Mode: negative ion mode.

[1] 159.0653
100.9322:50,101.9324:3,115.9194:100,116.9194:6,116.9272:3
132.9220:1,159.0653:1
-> Reads as inorganic or metal-containing ion. Estimated probability 0.80. The spectrum may be mixed. RT 2.5 min. Energy setting: 21.5.

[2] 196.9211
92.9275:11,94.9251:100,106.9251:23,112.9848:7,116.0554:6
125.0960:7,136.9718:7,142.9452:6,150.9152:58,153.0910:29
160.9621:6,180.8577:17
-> Reads as inorganic or metal-containing ion. Estimated probability 0.80. RT 2.5 min. Energy setting: 21.5.

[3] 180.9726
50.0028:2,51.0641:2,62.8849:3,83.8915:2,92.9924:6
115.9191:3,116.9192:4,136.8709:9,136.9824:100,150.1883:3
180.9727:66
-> Reads as inorganic or metal-containing ion. Estimated probability 0.80. RT 2.5 min. Energy setting: 21.5.

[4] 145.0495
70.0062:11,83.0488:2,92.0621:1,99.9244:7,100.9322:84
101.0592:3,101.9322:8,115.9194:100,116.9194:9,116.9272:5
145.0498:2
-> Reads as inorganic or metal-containing ion. Estimated probability 0.80. The spectrum may be mixed. RT 2.5 min. Energy setting: 21.5.

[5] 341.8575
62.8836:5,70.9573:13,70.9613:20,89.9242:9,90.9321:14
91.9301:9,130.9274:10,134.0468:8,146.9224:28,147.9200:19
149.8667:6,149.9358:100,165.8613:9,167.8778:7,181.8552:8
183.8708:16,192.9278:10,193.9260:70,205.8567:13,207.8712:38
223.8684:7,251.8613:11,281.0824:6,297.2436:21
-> Reads as inorganic or metal-containing ion. Estimated probability 0.80. RT 2.5 min. Energy setting: 21.5.

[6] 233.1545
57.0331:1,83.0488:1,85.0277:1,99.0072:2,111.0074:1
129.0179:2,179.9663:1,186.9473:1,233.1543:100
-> Tentative composition C15H21O2-. May be an in-source fragment. RT 2.4 min. Energy setting: 21.5.

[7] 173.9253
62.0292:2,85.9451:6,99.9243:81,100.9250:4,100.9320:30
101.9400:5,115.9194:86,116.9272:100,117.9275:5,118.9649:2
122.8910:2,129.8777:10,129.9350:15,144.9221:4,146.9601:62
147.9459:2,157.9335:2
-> Reads as inorganic or metal-containing ion. Estimated probability 0.80. RT 2.5 min. Energy setting: 21.5.

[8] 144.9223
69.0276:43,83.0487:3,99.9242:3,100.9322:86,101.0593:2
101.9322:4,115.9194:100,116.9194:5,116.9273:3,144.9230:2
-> Reads as inorganic or metal-containing ion. Estimated probability 0.80. RT 2.4 min. Energy setting: 21.5.

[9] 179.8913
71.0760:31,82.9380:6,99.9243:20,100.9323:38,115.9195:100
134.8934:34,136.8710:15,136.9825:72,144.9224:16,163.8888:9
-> Reads as inorganic or metal-containing ion. Estimated probability 0.80. RT 2.4 min. Energy setting: 21.5.

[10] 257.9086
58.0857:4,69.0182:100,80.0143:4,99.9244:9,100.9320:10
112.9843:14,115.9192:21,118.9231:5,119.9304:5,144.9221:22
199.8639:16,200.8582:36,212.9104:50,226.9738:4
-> Reads as inorganic or metal-containing ion. Estimated probability 0.80. RT 2.5 min. Energy setting: 21.5.

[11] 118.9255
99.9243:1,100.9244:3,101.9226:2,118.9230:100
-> Reads as inorganic or metal-containing ion. Estimated probability 0.80. RT 2.5 min. Energy setting: 21.5.

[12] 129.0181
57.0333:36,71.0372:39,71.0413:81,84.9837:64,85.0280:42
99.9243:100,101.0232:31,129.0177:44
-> Reads as inorganic or metal-containing ion. A better scan would help confirm this. Estimated probability 0.78. The spectrum may be mixed. RT 2.5 min. Energy setting: 21.5.

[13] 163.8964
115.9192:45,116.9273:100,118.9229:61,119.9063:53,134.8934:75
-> Reads as inorganic or metal-containing ion. Estimated probability 0.80. RT 2.5 min. Energy setting: 21.5.

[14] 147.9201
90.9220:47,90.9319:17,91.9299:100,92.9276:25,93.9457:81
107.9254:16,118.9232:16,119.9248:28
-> Reads as inorganic or metal-containing ion. Estimated probability 0.80. RT 2.5 min. Energy setting: 21.5.

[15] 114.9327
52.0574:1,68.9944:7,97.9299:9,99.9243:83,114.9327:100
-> Reads as inorganic or metal-containing ion. A better scan would help confirm this. Estimated probability 0.78. RT 2.4 min. Energy setting: 21.5.

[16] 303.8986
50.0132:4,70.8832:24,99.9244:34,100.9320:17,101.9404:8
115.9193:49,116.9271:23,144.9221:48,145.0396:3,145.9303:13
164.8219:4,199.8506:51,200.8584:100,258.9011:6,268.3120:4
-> Reads as inorganic or metal-containing ion. Estimated probability 0.80. RT 2.4 min. Energy setting: 21.5.

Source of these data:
Source: Solanum lycopersicum
Mass spectrometer: Thermo Q Exactive Plus Orbitrap
Study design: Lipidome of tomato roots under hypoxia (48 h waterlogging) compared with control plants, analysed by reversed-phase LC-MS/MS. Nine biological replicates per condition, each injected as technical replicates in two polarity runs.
This injection: treatment: hypoxia (48 h waterlogging); strain: Moneymaker; material: roots; extract: isopropanol/chloroform/methanol lipid extraction; method: C30 reversed phase, negative mode
Project: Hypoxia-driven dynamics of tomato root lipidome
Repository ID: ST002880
